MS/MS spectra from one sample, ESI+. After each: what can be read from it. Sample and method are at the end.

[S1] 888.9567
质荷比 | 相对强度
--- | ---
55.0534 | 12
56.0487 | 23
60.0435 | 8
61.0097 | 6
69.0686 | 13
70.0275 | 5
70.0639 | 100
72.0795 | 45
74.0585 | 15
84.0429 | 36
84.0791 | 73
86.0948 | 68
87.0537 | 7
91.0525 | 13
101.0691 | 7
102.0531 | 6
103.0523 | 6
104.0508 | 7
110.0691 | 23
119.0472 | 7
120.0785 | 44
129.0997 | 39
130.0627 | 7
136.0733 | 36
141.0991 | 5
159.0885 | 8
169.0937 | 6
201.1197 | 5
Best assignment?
Fragments with one fitting formula: 87.0537 C3H7N2O+, 74.0585 C3H8NO+, 72.0795 C4H10N+, 70.0639 C4H8N+, 70.0275 C3H4NO+, 69.0686 C5H9+, 60.0435 C2H6NO+, 56.0487 C3H6N+, 55.0534 C4H7+. Often a marker: 70.0639 (proline immonium); isomers are possible. RT 323 s.

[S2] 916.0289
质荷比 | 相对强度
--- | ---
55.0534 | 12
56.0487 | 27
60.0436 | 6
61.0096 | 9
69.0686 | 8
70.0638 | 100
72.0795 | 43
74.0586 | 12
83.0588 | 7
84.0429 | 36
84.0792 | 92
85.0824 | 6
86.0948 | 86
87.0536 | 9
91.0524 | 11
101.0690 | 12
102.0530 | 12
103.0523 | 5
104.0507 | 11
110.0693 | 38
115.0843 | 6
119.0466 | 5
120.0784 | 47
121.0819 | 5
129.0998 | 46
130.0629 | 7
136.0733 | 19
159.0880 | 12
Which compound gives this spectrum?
Fragments with one fitting formula: 84.0792 C5H10N+, 74.0586 C3H8NO+, 72.0795 C4H10N+, 70.0638 C4H8N+, 69.0686 C5H9+, 60.0436 C2H6NO+, 56.0487 C3H6N+, 55.0534 C4H7+. Often a marker: 84.0792 (lysine or pipecolate immonium), 70.0638 (proline immonium); isomers are possible. RT 318 s.

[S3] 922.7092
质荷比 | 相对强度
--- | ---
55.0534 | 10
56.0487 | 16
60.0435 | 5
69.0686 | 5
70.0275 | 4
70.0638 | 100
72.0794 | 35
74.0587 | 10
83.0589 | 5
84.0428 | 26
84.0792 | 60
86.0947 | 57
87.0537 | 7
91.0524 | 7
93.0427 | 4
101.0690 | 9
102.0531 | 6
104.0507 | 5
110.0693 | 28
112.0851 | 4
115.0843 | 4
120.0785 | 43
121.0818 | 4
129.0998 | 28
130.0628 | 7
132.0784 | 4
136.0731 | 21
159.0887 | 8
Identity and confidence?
Fragments with one fitting formula: 87.0537 C3H7N2O+, 84.0792 C5H10N+, 74.0587 C3H8NO+, 72.0794 C4H10N+, 70.0638 C4H8N+, 69.0686 C5H9+, 56.0487 C3H6N+, 55.0534 C4H7+. Often a marker: 84.0792 (lysine or pipecolate immonium), 70.0638 (proline immonium); isomers are possible. RT 314 s.

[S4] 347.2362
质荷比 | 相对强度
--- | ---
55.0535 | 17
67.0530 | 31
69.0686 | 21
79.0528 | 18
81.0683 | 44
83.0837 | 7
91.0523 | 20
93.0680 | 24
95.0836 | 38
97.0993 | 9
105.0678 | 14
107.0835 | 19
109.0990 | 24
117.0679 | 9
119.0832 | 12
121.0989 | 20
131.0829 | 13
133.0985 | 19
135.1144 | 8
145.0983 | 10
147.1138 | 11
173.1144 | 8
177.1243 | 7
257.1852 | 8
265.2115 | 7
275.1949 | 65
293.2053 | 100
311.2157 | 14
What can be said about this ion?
Fragments with one fitting formula: 69.0686 C5H9+, 55.0535 C4H7+. RT 320 s.

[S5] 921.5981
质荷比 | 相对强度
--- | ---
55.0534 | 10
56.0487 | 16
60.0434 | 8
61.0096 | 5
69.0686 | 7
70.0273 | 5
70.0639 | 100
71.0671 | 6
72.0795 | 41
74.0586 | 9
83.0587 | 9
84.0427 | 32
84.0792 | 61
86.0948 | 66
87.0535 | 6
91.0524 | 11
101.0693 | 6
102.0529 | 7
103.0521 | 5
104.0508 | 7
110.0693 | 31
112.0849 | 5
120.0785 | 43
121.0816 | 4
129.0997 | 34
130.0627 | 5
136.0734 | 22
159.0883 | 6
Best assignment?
Fragments with one fitting formula: 101.0693 C4H9N2O+, 84.0792 C5H10N+, 74.0586 C3H8NO+, 72.0795 C4H10N+, 70.0639 C4H8N+, 69.0686 C5H9+, 60.0434 C2H6NO+, 56.0487 C3H6N+, 55.0534 C4H7+. Often a marker: 84.0792 (lysine or pipecolate immonium), 70.0639 (proline immonium); isomers are possible. RT 316 s.

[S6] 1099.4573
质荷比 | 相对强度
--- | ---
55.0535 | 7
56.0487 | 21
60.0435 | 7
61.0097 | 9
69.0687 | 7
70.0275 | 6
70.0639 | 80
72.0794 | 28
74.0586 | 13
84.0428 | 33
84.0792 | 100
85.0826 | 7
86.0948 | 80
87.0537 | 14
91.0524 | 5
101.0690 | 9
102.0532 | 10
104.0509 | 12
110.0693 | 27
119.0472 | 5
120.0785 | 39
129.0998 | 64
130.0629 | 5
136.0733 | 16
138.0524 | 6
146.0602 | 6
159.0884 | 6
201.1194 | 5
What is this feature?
Fragments with one fitting formula: 87.0537 C3H7N2O+, 84.0792 C5H10N+, 74.0586 C3H8NO+, 72.0794 C4H10N+, 70.0639 C4H8N+, 70.0275 C3H4NO+, 69.0687 C5H9+, 60.0435 C2H6NO+, 56.0487 C3H6N+, 55.0535 C4H7+. Often a marker: 84.0792 (lysine or pipecolate immonium), 70.0639 (proline immonium); isomers are possible. RT 323 s.

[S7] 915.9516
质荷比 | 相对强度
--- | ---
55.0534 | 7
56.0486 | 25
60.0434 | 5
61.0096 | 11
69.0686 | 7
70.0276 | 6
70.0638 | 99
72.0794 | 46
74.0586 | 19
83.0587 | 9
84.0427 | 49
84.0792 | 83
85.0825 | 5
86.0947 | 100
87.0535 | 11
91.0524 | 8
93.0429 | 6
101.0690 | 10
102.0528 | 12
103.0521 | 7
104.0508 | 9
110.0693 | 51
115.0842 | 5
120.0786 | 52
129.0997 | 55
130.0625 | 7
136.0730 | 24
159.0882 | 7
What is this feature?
Fragments with one fitting formula: 74.0586 C3H8NO+, 72.0794 C4H10N+, 70.0638 C4H8N+, 70.0276 C3H4NO+, 69.0686 C5H9+, 56.0486 C3H6N+, 55.0534 C4H7+. Often a marker: 70.0638 (proline immonium); isomers are possible. RT 319 s.

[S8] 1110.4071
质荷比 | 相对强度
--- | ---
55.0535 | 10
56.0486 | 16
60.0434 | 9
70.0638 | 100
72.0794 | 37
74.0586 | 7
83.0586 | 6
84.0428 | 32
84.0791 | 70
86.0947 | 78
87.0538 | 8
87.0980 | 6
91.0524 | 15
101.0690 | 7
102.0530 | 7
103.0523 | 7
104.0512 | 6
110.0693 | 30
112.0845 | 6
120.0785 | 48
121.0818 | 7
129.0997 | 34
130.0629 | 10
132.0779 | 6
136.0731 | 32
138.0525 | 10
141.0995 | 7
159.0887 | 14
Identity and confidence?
Fragments with one fitting formula: 87.0538 C3H7N2O+, 74.0586 C3H8NO+, 72.0794 C4H10N+, 70.0638 C4H8N+, 60.0434 C2H6NO+, 56.0486 C3H6N+, 55.0535 C4H7+. Often a marker: 70.0638 (proline immonium); isomers are possible. RT 317 s.

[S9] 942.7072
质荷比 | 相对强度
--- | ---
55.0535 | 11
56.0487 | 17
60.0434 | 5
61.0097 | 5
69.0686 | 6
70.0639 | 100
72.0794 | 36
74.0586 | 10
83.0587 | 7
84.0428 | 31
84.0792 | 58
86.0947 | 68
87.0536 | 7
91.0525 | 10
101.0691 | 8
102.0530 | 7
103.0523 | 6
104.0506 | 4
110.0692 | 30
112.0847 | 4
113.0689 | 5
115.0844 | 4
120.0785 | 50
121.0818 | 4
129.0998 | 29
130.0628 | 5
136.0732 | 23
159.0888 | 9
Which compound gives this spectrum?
Fragments with one fitting formula: 84.0792 C5H10N+, 74.0586 C3H8NO+, 72.0794 C4H10N+, 70.0639 C4H8N+, 69.0686 C5H9+, 56.0487 C3H6N+, 55.0535 C4H7+. Often a marker: 84.0792 (lysine or pipecolate immonium), 70.0639 (proline immonium); isomers are possible. RT 315 s.

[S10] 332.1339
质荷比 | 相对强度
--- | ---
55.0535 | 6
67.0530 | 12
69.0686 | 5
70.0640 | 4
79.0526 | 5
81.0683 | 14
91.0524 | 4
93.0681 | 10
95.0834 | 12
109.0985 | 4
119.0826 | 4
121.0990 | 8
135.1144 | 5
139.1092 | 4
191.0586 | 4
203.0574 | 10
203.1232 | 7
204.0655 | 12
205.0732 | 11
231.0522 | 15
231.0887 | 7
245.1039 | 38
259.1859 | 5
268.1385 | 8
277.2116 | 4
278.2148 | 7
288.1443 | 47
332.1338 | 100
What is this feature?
Fragments with one fitting formula: 70.0640 C4H8N+, 69.0686 C5H9+, 55.0535 C4H7+. Formula candidates: C14H22NO8+ (score 0.47, explains 62%). RT 317 s.

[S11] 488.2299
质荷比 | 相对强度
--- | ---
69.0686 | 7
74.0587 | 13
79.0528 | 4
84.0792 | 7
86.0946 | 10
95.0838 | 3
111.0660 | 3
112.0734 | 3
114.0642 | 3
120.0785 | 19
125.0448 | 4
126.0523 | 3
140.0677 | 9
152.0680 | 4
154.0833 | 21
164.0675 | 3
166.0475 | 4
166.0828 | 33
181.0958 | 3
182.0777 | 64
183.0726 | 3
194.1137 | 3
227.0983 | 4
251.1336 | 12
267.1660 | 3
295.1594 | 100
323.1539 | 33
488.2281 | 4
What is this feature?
Fragments with one fitting formula: 84.0792 C5H10N+, 74.0587 C3H8NO+, 69.0686 C5H9+. RT 319 s.

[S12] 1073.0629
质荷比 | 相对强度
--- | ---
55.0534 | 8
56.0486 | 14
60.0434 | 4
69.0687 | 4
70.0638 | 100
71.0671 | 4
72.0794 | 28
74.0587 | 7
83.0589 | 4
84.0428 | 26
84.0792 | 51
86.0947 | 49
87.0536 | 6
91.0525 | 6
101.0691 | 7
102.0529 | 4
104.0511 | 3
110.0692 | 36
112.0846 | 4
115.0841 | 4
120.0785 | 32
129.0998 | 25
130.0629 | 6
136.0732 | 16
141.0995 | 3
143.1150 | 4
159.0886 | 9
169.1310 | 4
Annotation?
Fragments with one fitting formula: 84.0792 C5H10N+, 74.0587 C3H8NO+, 72.0794 C4H10N+, 70.0638 C4H8N+, 56.0486 C3H6N+, 55.0534 C4H7+. Often a marker: 84.0792 (lysine or pipecolate immonium), 70.0638 (proline immonium); isomers are possible. RT 314 s.

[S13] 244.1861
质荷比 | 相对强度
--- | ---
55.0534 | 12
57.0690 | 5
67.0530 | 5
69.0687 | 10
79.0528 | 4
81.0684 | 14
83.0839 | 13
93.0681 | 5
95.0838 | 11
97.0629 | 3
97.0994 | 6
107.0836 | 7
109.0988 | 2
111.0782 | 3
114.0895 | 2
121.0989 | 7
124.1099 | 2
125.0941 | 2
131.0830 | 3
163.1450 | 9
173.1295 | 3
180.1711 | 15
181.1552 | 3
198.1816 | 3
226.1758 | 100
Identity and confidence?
No confident match or formula. RT 323 s.

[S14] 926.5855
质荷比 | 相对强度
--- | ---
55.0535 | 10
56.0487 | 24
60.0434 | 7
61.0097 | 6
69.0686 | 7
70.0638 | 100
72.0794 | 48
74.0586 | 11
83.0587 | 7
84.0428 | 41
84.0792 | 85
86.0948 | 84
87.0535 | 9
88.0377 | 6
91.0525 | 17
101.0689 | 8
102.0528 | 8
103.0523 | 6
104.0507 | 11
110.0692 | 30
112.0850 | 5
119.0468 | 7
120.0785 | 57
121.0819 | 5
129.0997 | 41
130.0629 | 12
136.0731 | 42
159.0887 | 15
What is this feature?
Fragments with one fitting formula: 88.0377 C3H6NO2+, 84.0792 C5H10N+, 74.0586 C3H8NO+, 72.0794 C4H10N+, 70.0638 C4H8N+, 69.0686 C5H9+, 60.0434 C2H6NO+, 56.0487 C3H6N+, 55.0535 C4H7+. Often a marker: 84.0792 (lysine or pipecolate immonium), 70.0638 (proline immonium); isomers are possible. RT 314 s.

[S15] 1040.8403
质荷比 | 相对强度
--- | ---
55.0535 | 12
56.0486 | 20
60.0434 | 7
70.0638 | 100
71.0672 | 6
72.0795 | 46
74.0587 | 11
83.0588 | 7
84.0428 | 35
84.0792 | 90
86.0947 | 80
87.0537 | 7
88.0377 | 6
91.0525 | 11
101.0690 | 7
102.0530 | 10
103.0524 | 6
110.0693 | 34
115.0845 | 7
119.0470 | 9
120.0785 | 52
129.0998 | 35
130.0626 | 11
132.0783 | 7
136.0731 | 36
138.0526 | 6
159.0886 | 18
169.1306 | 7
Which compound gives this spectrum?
Fragments with one fitting formula: 88.0377 C3H6NO2+, 74.0587 C3H8NO+, 72.0795 C4H10N+, 70.0638 C4H8N+, 60.0434 C2H6NO+, 56.0486 C3H6N+, 55.0535 C4H7+. Often a marker: 70.0638 (proline immonium); isomers are possible. RT 318 s.

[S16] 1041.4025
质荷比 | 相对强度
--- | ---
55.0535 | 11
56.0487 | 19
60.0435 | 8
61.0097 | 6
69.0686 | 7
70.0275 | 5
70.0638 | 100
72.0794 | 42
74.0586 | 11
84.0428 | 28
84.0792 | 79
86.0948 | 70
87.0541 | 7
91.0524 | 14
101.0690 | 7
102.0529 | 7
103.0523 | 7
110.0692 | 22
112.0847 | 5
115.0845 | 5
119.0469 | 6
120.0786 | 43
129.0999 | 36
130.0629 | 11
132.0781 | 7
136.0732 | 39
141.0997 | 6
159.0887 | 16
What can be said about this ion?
Fragments with one fitting formula: 87.0541 C3H7N2O+, 84.0792 C5H10N+, 74.0586 C3H8NO+, 72.0794 C4H10N+, 70.0638 C4H8N+, 69.0686 C5H9+, 60.0435 C2H6NO+, 56.0487 C3H6N+, 55.0535 C4H7+. Often a marker: 84.0792 (lysine or pipecolate immonium), 70.0638 (proline immonium); isomers are possible. RT 316 s.

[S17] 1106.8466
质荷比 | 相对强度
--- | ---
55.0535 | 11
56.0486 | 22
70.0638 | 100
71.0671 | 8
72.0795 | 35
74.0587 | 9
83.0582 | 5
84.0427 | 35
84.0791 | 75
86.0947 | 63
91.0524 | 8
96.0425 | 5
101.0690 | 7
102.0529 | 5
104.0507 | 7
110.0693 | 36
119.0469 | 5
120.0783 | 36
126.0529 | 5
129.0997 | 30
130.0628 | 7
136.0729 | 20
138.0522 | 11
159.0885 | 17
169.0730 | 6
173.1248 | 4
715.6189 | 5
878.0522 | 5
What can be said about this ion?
Fragments with one fitting formula: 74.0587 C3H8NO+, 72.0795 C4H10N+, 70.0638 C4H8N+, 56.0486 C3H6N+, 55.0535 C4H7+. Often a marker: 70.0638 (proline immonium); isomers are possible. RT 319 s.

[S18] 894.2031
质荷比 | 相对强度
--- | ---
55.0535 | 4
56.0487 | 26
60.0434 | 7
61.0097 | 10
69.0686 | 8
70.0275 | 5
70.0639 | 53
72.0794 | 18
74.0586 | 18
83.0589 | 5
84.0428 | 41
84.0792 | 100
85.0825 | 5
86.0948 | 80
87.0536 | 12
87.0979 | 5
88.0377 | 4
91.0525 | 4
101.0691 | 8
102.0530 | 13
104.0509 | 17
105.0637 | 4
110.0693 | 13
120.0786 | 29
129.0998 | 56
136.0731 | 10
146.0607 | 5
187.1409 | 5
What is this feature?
Fragments with one fitting formula: 84.0792 C5H10N+, 74.0586 C3H8NO+, 72.0794 C4H10N+, 70.0639 C4H8N+, 69.0686 C5H9+, 60.0434 C2H6NO+, 56.0487 C3H6N+. Often a marker: 84.0792 (lysine or pipecolate immonium), 70.0639 (proline immonium); isomers are possible. RT 315 s.

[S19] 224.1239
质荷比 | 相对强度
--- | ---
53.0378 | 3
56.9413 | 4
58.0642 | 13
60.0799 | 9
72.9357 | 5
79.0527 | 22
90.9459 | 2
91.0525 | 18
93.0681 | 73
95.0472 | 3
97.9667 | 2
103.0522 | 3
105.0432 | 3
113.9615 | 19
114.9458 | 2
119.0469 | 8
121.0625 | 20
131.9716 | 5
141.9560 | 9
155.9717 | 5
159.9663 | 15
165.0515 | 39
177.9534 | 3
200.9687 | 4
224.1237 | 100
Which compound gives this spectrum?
Fragments with one fitting formula: 60.0799 C3H10N+, 58.0642 C3H8N+. RT 324 s.

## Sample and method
Sample origin: Mus musculus
Acquired on: Q Exactive
Study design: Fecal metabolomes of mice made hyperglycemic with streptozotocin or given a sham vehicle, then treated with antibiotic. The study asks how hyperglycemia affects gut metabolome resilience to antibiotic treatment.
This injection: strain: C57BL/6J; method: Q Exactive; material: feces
Project: Hyperglycemic Gut Antibiotic Resilience
Keywords: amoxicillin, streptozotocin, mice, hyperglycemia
